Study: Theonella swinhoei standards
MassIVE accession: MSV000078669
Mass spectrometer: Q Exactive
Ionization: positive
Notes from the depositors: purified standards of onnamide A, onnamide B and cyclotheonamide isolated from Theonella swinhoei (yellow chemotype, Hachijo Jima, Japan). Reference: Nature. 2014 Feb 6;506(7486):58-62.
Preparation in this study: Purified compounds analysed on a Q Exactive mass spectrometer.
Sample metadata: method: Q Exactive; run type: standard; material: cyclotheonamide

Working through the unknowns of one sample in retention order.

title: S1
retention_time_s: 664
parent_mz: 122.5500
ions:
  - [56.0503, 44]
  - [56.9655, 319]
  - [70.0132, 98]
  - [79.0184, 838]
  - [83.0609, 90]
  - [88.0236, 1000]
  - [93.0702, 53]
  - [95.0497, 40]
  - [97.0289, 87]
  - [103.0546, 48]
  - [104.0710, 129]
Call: No confident match or formula.

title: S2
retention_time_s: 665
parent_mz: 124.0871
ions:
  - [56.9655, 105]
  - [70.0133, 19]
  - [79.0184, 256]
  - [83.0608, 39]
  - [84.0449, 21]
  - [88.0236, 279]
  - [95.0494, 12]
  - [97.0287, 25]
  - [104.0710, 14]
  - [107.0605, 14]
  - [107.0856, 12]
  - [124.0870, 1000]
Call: Ion formula probably C6H10N3+. The call may need more than this one scan.

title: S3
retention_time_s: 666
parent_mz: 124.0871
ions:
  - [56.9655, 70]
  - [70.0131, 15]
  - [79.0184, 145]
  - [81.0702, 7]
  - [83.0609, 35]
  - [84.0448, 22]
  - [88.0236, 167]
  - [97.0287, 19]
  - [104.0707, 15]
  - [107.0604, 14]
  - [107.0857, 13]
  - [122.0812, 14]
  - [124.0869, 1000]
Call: Ion formula C6H10N3+; adduct and structure open. Possibly formed in the source.

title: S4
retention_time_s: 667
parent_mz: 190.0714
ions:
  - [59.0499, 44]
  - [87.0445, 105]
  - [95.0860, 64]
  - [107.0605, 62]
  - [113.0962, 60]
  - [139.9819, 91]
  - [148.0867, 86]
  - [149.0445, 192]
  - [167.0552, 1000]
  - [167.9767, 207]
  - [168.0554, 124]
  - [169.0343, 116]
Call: Reads as siloxane background ion. Estimated probability 0.95.

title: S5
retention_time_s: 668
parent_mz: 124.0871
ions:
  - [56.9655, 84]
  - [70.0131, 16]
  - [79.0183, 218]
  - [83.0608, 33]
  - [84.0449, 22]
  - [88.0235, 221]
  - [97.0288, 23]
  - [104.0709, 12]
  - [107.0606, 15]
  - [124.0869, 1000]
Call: Ion formula C6H10N3+; adduct and structure open. Possibly formed in the source.

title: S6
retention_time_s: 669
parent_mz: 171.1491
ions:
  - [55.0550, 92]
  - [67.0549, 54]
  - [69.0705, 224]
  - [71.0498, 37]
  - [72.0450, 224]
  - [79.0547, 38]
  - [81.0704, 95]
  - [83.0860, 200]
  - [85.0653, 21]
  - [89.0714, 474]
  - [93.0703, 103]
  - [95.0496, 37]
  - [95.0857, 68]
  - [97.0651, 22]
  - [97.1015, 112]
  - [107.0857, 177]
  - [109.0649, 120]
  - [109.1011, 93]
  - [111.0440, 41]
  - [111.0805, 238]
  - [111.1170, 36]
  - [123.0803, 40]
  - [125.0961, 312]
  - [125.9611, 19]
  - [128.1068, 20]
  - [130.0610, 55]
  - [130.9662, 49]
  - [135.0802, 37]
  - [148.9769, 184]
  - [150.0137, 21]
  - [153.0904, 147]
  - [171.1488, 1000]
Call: Likely formula C9H18N2O ([M+H]+, ion C9H19N2O+). A better scan would help confirm this. Estimated probability 0.76.
Peak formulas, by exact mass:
  171.1488 precursor
  128.1068 C7H14NO+ (C2H5N lost)
  125.0961 C8H13O+ (CH6N2 lost)
  111.1170 C8H15+ (CH4N2O lost)
  111.0805 C7H11O+ (C2H8N2 lost)
  109.1011 C8H13+ (CH6N2O lost)
  107.0857 C8H11+ (CH8N2O lost)
  97.1015 C7H13+ (C2H6N2O lost)
  97.0651 C6H9O+ (C3H10N2 lost)
  95.0857 C7H11+ (C2H8N2O lost)
  93.0703 C7H9+ (C2H10N2O lost)
  89.0714 C3H9N2O+ (C6H10 lost)
  85.0653 C5H9O+ (C4H10N2 lost)
  83.0860 C6H11+ (C3H8N2O lost)
  81.0704 C6H9+ (C3H10N2O lost)
  79.0547 C6H7+ (C3H12N2O lost)
  72.0450 C3H6NO+ (C6H13N lost)
  71.0498 C4H7O+
  69.0705 C5H9+
  67.0549 C5H7+
  55.0550 C4H7+

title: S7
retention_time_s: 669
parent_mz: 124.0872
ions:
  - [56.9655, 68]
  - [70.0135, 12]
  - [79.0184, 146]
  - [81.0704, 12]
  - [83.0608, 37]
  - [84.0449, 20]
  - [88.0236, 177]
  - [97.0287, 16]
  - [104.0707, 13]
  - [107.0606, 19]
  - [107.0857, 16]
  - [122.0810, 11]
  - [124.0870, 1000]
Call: Ion formula C6H10N3+; adduct and structure open. Possibly formed in the source.

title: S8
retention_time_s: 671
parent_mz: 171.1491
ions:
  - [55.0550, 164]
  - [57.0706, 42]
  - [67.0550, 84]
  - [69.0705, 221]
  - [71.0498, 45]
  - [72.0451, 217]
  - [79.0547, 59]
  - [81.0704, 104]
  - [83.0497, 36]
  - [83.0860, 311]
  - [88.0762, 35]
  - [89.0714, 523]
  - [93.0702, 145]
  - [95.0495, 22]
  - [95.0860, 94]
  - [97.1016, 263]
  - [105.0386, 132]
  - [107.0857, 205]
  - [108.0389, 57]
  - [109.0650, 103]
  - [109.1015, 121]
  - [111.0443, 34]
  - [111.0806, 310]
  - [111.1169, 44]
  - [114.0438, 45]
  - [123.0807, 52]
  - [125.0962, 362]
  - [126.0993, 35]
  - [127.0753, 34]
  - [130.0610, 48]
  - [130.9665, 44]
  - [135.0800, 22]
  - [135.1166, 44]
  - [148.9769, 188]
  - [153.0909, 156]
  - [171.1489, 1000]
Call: Ranked ion formulas (unconfirmed): C9H19N2O+ (score 0.51, explains 79%). If right, neutral C9H18N2O, [M+H]+. Assuming C9H19N2O+: fragment formulas: 125.0962 C8H13O+, 111.1169 C8H15+, 111.0806 C7H11O+, 109.1015 C8H13+, 107.0857 C8H11+, 97.1016 C7H13+, 95.0860 C7H11+, 93.0702 C7H9+, 89.0714 C3H9N2O+, 88.0762 C4H10NO+, 83.0860 C6H11+, 83.0497 C5H7O+, 81.0704 C6H9+, 79.0547 C6H7+, 72.0451 C3H6NO+, 71.0498 C4H7O+, 69.0705 C5H9+, 67.0550 C5H7+, 57.0706 C4H9+, 55.0550 C4H7+.

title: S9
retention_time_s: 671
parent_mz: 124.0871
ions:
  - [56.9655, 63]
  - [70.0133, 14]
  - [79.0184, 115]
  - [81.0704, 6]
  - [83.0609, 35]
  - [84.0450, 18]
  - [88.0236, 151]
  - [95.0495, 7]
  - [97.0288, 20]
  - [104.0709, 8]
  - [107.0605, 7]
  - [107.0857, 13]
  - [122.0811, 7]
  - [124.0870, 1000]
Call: Ion formula C6H10N3+; adduct and structure open. Possibly formed in the source.

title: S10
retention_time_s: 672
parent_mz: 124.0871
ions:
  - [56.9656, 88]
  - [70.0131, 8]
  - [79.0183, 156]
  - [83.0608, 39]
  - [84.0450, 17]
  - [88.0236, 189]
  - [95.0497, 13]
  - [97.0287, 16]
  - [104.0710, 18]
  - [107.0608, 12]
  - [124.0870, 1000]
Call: Ion formula C6H10N3+; adduct and structure open. Possibly formed in the source.

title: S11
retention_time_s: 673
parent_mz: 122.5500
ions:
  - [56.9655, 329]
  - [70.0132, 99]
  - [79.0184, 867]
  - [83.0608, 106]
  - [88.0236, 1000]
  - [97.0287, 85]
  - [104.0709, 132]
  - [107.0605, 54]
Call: No confident match or formula.

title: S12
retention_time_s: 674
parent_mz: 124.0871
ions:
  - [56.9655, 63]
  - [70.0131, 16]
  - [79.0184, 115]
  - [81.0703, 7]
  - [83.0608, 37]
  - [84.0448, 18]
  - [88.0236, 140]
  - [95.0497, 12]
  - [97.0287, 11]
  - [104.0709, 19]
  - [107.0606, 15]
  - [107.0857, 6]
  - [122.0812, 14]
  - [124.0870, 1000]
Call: Ion formula C6H10N3+; adduct and structure open. Possibly formed in the source.

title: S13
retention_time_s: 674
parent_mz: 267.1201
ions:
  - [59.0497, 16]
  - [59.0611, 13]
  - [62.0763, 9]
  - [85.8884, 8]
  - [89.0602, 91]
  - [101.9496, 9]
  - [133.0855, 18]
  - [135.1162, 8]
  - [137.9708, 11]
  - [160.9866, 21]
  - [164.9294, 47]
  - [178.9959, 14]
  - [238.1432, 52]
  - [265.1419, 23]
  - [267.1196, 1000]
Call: Ion formula C12H20NaO5+; adduct and structure open. Another ion of the same compound would help confirm this.

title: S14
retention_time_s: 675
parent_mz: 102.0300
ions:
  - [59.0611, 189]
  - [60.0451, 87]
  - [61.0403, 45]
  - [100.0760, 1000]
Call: Not annotated.

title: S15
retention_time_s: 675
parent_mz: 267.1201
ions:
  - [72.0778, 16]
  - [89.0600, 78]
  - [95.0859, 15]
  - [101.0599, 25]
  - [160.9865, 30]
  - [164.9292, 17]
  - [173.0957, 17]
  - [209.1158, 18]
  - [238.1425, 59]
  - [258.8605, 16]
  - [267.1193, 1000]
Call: By mass alone: 101.0599 C5H9O2+, 95.0859 C7H11+, 89.0600 C4H9O2+.

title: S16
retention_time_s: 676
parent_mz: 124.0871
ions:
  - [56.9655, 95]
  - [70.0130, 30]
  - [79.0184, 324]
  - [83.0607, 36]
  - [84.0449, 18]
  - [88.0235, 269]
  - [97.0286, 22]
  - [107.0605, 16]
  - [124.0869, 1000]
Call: Ion formula C6H10N3+; adduct and structure open. Possibly formed in the source.
